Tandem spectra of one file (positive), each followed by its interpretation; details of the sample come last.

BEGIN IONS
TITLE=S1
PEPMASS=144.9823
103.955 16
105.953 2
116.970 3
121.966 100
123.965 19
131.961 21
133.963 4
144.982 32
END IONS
Likely inorganic or metal-containing ion. Elutes at 863 s.

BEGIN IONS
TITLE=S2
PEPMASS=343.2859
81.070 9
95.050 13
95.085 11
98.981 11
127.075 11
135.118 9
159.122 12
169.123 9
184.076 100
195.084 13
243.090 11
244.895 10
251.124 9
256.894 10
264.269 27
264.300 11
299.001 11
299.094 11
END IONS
By mass alone: 169.123 C10H17O2+, 95.085 C7H11+, 81.070 C6H9+. Elutes at 847 s.

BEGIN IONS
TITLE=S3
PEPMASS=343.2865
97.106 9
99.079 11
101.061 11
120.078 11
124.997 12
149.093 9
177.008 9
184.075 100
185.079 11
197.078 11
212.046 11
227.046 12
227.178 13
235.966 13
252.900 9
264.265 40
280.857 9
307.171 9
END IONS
No confident match or formula. Elutes at 844 s.

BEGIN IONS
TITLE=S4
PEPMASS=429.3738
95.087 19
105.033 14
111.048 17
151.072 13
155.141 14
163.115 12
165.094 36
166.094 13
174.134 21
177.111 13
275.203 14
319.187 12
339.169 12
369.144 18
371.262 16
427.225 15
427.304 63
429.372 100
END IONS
Best ion formula, uncertain: C29H49O2+. A better scan would help confirm this. Some main peaks are unassigned, so the spectrum may be mixed. Elutes at 871 s.

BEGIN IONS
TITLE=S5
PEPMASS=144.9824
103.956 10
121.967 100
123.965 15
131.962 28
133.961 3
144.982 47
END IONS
Likely inorganic or metal-containing ion. Elutes at 860 s.

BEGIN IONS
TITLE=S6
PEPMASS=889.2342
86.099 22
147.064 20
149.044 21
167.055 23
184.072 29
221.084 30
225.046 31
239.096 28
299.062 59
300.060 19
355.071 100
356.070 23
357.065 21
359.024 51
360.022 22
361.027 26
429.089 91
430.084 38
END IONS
Likely siloxane background ion. Elutes at 853 s.

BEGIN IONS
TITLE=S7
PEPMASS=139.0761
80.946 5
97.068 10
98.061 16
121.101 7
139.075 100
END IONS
Best ion formula, uncertain: C8H11O2+. A better scan would help confirm this. Elutes at 851 s.

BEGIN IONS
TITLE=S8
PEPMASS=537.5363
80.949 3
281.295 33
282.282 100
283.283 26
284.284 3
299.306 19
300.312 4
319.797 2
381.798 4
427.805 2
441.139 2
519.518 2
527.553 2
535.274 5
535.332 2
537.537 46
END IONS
Best ion formula, uncertain: C34H69N2O2+. A better scan would help confirm this. Some main peaks are unassigned, so the spectrum may be mixed. Elutes at 871 s.

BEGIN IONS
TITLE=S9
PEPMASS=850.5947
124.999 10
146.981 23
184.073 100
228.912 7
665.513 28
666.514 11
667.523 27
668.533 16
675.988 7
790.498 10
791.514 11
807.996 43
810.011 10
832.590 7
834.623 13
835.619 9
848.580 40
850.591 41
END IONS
Likely the lipid PC 40:6;O (C48H84NO9P, [M+H]+). Elutes at 865 s.
Fragment ions: m/z 850.591 C48H85NO9P+ precursor; m/z 667.523 C43H72O3P+ loss of C5H13NO6; m/z 184.073 C5H15NO4P+; m/z 146.981 C3HNO6+•; m/z 124.999 C2H6O4P+

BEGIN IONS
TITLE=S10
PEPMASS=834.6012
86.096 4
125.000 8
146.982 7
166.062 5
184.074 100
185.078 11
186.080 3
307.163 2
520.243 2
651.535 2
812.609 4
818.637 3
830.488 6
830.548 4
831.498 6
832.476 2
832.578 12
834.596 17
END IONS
Likely the lipid PC 40:6 (C48H84NO8P, [M+H]+). A better scan would help confirm this. Elutes at 852 s.
Fragment ions: m/z 834.596 C48H85NO8P+ precursor; m/z 184.074 C5H15NO4P+; m/z 125.000 C2H6O4P+; m/z 86.096 C5H12N+

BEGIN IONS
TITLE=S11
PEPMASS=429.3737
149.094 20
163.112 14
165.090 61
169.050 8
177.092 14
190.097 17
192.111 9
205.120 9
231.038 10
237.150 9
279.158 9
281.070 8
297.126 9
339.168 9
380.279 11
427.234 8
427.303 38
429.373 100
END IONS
Best ion formula, uncertain: C29H49O2+. Elutes at 853 s.

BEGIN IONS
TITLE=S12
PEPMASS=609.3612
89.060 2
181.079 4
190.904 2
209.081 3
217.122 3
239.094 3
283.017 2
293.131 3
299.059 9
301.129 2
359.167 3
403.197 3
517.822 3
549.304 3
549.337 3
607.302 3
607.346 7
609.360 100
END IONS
By mass alone: 89.060 C4H9O2+. Commonly read as 89.060 (polyethylene glycol unit), though other structures fit. Elutes at 871 s.

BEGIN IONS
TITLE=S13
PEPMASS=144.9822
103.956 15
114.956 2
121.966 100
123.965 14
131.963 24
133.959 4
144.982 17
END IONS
Likely inorganic or metal-containing ion. Elutes at 861 s.

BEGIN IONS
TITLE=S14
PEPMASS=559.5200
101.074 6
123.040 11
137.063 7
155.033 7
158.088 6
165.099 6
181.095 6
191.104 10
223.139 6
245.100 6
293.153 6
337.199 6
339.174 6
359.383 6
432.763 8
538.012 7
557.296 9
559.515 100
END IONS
Best ion formula, uncertain: C34H68N2NaO2+. This ion alone may not settle the call. Elutes at 869 s.

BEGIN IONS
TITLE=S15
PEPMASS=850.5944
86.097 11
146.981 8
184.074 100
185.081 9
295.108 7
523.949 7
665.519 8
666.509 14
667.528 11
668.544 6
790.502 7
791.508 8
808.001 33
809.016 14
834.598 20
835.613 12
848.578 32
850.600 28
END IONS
Likely formula C48H84NO9P ([M+H]+, ion C48H85NO9P+). Elutes at 863 s.
Fragment ions: m/z 850.600 C48H85NO9P+ precursor; m/z 185.081 C9H13O4+; m/z 184.074 C5H15NO4P+; m/z 86.097 C5H12N+

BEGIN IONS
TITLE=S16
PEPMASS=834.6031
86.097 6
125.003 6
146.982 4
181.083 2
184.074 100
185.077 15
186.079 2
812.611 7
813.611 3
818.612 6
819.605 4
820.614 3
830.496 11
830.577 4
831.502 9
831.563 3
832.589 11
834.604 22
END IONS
Likely the lipid PC 40:6 (C48H84NO8P, [M+H]+). A better scan would help confirm this. Elutes at 851 s.
Fragment ions: m/z 834.604 C48H85NO8P+ precursor; m/z 184.074 C5H15NO4P+; m/z 86.097 C5H12N+

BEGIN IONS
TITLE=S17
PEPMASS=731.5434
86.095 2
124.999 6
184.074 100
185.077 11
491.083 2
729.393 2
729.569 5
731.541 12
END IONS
Likely the lipid PC 32:2 (C40H76NO8P, [M+H]+). The selected precursor is its M+1 isotope peak. Elutes at 857 s.

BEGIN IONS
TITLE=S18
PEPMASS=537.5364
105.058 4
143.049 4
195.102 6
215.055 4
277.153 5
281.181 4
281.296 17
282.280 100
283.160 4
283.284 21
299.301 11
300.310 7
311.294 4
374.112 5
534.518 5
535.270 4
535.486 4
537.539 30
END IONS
Likely formula C34H68N2O2 ([M+H]+, ion C34H69N2O2+). A better scan would help confirm this. Elutes at 870 s.
Structure candidates for C34H68N2O2 [M+H]+, most likely first: 0.23 N-[2-(hexadecanoylamino)ethyl]hexadecanamide, CCCCCCCCCCCCCCCC(=O)NCCNC(=O)CCCCCCCCCCCCCCC; 0.04 2-hexyl-N-[2-(2-hexyldecanoylamino)ethyl]decanamide, CCCCCCCCC(CCCCCC)C(=O)NCCNC(=O)C(CCCCCC)CCCCCCCC; 0.73 other
Fragment ions: m/z 537.539 C34H69N2O2+ precursor; m/z 311.294 C20H39O2+; m/z 282.280 C18H36NO+; m/z 281.296 C18H37N2+

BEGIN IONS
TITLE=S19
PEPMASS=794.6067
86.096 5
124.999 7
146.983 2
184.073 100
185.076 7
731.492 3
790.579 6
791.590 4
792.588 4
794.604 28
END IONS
A weak lead: PC O-38:5, C46H84NO7P, [M+H]+. A better scan would help confirm this. Elutes at 867 s.
Fragment ions: m/z 794.604 C46H85NO7P+ precursor; m/z 184.073 C5H15NO4P+; m/z 124.999 C2H6O4P+; m/z 86.096 C5H12N+

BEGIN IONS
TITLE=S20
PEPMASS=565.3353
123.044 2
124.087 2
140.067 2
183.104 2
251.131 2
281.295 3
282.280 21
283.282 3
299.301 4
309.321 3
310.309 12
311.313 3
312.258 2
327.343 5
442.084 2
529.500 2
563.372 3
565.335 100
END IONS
By mass alone: 124.087 C6H10N3+, 123.044 C7H7O2+. Elutes at 851 s.

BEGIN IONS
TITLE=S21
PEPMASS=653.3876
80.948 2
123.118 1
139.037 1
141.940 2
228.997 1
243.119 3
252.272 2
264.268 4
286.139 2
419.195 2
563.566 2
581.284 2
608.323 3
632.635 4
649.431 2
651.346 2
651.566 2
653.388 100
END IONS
Likely siloxane background ion. A better scan would help confirm this. Elutes at 864 s.

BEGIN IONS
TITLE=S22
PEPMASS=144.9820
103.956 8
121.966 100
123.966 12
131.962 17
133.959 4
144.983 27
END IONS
Likely inorganic or metal-containing ion. Elutes at 862 s.

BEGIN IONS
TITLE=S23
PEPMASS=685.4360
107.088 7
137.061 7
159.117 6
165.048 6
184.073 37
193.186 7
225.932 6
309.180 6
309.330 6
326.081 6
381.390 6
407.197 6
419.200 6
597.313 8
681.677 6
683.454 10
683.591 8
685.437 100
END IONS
By mass alone: 159.117 C12H15+. Elutes at 842 s.

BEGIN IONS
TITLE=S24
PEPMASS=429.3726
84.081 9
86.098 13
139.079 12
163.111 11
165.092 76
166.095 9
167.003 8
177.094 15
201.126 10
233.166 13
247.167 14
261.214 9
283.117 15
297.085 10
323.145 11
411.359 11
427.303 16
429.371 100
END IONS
By mass alone: 165.092 C10H13O2+, 84.081 C5H10N+. Elutes at 854 s.

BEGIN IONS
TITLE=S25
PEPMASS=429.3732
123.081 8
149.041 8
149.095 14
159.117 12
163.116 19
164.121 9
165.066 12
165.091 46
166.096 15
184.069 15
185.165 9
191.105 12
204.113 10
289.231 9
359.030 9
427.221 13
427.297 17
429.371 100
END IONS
Best ion formula, uncertain: C29H49O2+. Elutes at 860 s.

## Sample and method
Sample origin: Homo sapiens
Acquired on: maXis 4G
Preparation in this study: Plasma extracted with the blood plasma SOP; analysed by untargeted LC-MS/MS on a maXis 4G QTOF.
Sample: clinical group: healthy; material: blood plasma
Study: Nobel twin study blood plasma
